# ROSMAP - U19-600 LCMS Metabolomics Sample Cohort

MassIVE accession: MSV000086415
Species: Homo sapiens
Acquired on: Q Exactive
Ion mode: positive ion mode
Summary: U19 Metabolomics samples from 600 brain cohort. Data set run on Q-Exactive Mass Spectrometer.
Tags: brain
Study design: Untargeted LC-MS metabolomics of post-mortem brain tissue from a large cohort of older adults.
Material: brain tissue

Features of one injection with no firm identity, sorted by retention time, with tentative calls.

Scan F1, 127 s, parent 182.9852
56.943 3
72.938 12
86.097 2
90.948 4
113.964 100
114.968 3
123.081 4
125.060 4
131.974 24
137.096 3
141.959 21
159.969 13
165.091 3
Reads as inorganic or metal-containing ion. (p = 0.80)

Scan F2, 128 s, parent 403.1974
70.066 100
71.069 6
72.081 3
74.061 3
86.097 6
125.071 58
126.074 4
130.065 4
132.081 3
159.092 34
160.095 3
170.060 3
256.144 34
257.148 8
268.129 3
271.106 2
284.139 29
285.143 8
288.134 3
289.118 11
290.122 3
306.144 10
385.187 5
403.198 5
Likely CC(O)C(NC(=O)C(Cc1c[nH]c2ccccc12)NC(=O)C1CCCN1)C(=O)O or a close isomer (C20H26N4O5, [M+H]+). Class: Carboxylic acids and derivatives. (p = 0.75).
Chance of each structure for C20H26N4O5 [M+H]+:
- CC(O)C(NC(=O)C(Cc1c[nH]c2ccccc12)NC(=O)C1CCCN1)C(=O)O 0.75
- not listed 0.25
Peak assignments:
- 70.066 C4H8N+
- 86.097 C5H12N+
- 125.071 C6H9N2O+
- 130.065 C9H8N+
- 159.092 C10H11N2+
- 256.144 C15H18N3O+
- 284.139 C16H18N3O2+
- 385.187 C20H25N4O4+ (H2O lost)
- 403.198 C20H27N4O5+ precursor

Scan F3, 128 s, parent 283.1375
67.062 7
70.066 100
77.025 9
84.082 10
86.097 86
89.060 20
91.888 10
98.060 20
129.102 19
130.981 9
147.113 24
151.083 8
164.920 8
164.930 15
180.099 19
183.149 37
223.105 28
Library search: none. Formula: undetermined. By mass alone: 147.113 C6H15N2O2+, 129.102 C6H13N2O+, 98.060 C5H8NO+, 89.060 C4H9O2+, 86.097 C5H12N+. Commonly read as 89.060 (polyethylene glycol unit), 86.097 (leucine or isoleucine immonium), though other structures fit.

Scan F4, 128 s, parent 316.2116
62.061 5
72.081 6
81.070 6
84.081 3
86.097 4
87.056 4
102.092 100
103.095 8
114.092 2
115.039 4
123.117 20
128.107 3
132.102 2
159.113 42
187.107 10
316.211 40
Ion C16H30NO5+, likely [M+H]+ of C16H29NO5; structure open. (p = 0.87).
Chance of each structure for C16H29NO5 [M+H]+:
- COC(=O)CCC(=O)OCCN1C(C)(C)CC(O)CC1(C)C 0.11
- CC1(C)CC(OC(=O)CCCC(=O)O)CC(C)(C)N1CCO (in silico) 0.03
- COC(=O)CCC(=O)OC1CC(C)(C)N(CCO)C(C)(C)C1 (in silico) 0.03
- not listed 0.83
Peak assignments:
- 62.061 C2H8NO+
- 72.081 C4H10N+
- 81.070 C6H9+
- 86.097 C5H12N+
- 102.092 C5H12NO+
- 123.117 C9H15+
- 316.211 C16H30NO5+ precursor

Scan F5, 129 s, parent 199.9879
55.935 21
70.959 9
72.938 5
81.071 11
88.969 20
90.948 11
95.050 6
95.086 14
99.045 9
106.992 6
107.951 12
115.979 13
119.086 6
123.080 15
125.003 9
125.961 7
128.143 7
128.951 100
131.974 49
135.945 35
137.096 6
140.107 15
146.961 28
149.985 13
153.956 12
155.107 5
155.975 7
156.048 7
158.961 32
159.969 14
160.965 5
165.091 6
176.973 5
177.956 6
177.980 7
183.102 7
Reads as inorganic or metal-containing ion. (p = 0.80)

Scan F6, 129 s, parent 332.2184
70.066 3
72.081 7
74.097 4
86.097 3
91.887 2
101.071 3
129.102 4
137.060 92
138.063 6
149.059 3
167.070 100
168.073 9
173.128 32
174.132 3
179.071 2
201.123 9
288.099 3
Ion C15H30N3O5+, likely [M+H]+ of C15H29N3O5; structure open. (p = 0.87).
Chance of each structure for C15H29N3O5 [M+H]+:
- Thr-Val-Leu, CC(C)CC(NC(=O)C(NC(=O)C(N)C(C)O)C(C)C)C(=O)O 0.16
- Thr-Val-Ile, CCC(C)C(NC(=O)C(NC(=O)C(N)C(C)O)C(C)C)C(=O)O 0.09
- not listed 0.75
Peak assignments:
- 72.081 C4H10N+
- 74.097 C4H12N+
- 129.102 C6H13N2O+
- 137.060 C8H9O2+
- 167.070 C9H11O3+
- 173.128 C8H17N2O2+
- 201.123 C9H17N2O3+

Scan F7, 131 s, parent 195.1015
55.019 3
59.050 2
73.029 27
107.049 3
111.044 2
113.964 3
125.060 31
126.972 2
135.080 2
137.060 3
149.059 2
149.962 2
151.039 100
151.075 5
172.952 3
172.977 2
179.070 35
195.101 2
Ion C11H15O3+, likely [M+H]+ of C11H14O3; structure open. (p = 0.73).
Peak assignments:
- 73.029 C3H5O2+
- 125.060 C7H9O2+ (C4H6O lost)
- 151.039 C8H7O3+ (C3H8 lost)
- 151.075 C9H11O2+ (C2H4O lost)
- 179.070 C10H11O3+ (CH4 lost)
- 195.101 C11H15O3+ precursor

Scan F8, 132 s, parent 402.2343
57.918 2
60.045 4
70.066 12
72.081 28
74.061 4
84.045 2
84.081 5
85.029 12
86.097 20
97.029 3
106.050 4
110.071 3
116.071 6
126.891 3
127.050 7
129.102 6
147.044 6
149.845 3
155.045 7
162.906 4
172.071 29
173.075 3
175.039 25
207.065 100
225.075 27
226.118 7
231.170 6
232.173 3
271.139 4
Tentative composition C17H32N5O6+. (p = 0.66).
Peak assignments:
- 70.066 C4H8N+
- 72.081 C4H10N+
- 74.061 C3H8NO+
- 84.081 C5H10N+
- 85.029 C4H5O2+
- 86.097 C5H12N+
- 106.050 C3H8NO3+
- 116.071 C5H10NO2+
- 127.050 C5H7N2O2+
- 129.102 C6H13N2O+
- 147.044 C9H7O2+
- 155.045 C6H7N2O3+
- 172.071 C6H10N3O3+
- 175.039 C10H7O3+
- 207.065 C11H11O4+
- 225.075 C11H13O5+
- 226.118 C10H16N3O3+
- 231.170 C11H23N2O3+

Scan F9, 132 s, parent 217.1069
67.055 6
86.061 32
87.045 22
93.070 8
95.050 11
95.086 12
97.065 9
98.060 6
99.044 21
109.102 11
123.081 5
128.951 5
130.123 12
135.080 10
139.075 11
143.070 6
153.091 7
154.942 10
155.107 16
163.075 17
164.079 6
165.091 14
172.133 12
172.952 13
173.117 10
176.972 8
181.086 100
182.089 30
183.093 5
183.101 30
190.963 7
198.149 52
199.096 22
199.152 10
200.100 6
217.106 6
Ion C10H17O5+, likely [M+H]+ of C10H16O5; structure open. (p = 0.81).
Peak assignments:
- 67.055 C5H7+
- 87.045 C4H7O2+
- 93.070 C7H9+
- 95.050 C6H7O+
- 95.086 C7H11+
- 97.065 C6H9O+
- 99.044 C5H7O2+
- 109.102 C8H13+
- 123.081 C8H11O+ (C2H6O4 lost)
- 135.080 C9H11O+ (CH6O4 lost)
- 139.075 C8H11O2+ (C2H6O3 lost)
- 143.070 C7H11O3+ (C3H6O2 lost)
- 153.091 C9H13O2+ (CH2O2 + H2O lost)
- 155.107 C9H15O2+ (CH2O3 lost)
- 163.075 C10H11O2+ (3 H2O lost)
- 173.117 C9H17O3+ (CO2 lost)
- 181.086 C10H13O3+ (2 H2O lost)
- 199.096 C10H15O4+ (H2O lost)
- 217.106 C10H17O5+ precursor

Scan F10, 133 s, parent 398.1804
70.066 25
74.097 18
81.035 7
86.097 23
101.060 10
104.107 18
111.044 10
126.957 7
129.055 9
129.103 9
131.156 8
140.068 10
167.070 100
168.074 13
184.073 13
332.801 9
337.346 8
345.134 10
Tentative composition C19H28NO8+. (p = 0.82).
Peak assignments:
- 81.035 C5H5O+
- 101.060 C5H9O2+
- 111.044 C6H7O2+
- 129.055 C6H9O3+
- 167.070 C9H11O3+
- 184.073 C9H12O4+•
- 345.134 C19H21O6+ (2 H2O + NH3 lost)

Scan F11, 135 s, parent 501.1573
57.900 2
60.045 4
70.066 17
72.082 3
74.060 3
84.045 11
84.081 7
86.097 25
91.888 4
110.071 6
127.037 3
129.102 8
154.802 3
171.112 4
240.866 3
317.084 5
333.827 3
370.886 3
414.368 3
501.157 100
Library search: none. Formula: undetermined. By mass alone: 129.102 C6H13N2O+, 110.071 C5H8N3+, 86.097 C5H12N+, 84.081 C5H10N+, 84.045 C4H6NO+, 74.060 C3H8NO+. Commonly read as 110.071 (histidine immonium), 86.097 (leucine or isoleucine immonium), 84.081 (lysine or pipecolate immonium), though other structures fit.

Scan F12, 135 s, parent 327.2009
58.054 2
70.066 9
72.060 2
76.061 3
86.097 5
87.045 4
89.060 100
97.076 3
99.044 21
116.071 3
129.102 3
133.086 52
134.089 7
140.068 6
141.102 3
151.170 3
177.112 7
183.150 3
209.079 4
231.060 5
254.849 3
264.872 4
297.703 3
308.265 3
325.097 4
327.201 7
Tentatively heptaethylene glycol, OCCOCCOCCOCCOCCOCCOCCO (C14H30O8, [M+H]+). This scan alone may not settle the call. (p = 0.67).
Chance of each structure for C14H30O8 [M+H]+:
- heptaethylene glycol, OCCOCCOCCOCCOCCOCCOCCO 0.67
- not listed 0.33
Peak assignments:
- 89.060 C4H9O2+
- 99.044 C5H7O2+
- 133.086 C6H13O3+
- 177.112 C8H17O4+
- 327.201 C14H31O8+ precursor

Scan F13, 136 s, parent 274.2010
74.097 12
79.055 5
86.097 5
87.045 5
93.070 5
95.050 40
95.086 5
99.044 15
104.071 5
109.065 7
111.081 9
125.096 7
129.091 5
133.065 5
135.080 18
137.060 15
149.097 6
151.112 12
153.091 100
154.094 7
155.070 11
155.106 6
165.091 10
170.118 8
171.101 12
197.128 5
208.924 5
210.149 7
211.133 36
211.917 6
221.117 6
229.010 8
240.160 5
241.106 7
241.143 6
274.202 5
Tentative composition C14H28NO4+. (p = 0.72).
Peak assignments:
- 79.055 C6H7+
- 87.045 C4H7O2+
- 93.070 C7H9+
- 95.050 C6H7O+
- 95.086 C7H11+
- 99.044 C5H7O2+
- 109.065 C7H9O+
- 111.081 C7H11O+
- 125.096 C8H13O+
- 129.091 C7H13O2+
- 133.065 C9H9O+
- 135.080 C9H11O+
- 137.060 C8H9O2+
- 149.097 C10H13O+
- 155.106 C9H15O2+
- 170.118 C9H16NO2+
- 171.101 C9H15O3+
- 210.149 C12H20NO2+ (C2H8O2 lost)
- 211.133 C12H19O3+ (C2H9NO lost)
- 240.160 C13H22NO3+ (CH6O lost)
- 274.202 C14H28NO4+ precursor

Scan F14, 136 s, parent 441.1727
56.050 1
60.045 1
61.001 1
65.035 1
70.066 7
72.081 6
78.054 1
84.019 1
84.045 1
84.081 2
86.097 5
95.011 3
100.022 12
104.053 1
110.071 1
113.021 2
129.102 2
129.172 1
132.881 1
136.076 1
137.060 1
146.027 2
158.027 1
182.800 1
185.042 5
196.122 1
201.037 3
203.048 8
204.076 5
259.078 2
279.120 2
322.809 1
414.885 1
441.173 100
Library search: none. Formula: undetermined. Losses from the precursor: C6H10O5 to 279.120. By mass alone: 136.076 C8H10NO+, 129.102 C6H13N2O+, 110.071 C5H8N3+, 86.097 C5H12N+, 84.081 C5H10N+, 84.045 C4H6NO+. Commonly read as 86.097 (leucine or isoleucine immonium), 84.081 (lysine or pipecolate immonium), though other structures fit.

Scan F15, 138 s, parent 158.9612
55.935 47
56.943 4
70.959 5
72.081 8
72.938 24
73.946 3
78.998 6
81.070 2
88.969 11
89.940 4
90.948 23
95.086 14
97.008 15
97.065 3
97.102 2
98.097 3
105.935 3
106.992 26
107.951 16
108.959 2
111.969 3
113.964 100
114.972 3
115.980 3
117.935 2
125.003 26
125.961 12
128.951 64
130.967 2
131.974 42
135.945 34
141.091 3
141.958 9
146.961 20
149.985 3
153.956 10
Reads as inorganic or metal-containing ion. (p = 0.80)

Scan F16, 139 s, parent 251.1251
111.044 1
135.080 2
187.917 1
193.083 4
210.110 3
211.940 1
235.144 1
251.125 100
Tentative composition C12H20NaO4+. (p = 0.74).
Peak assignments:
- 111.044 C6H7O2+
- 135.080 C9H11O+
- 193.083 C9H14NaO3+ (C3H6O lost)
- 251.125 C12H20NaO4+ precursor
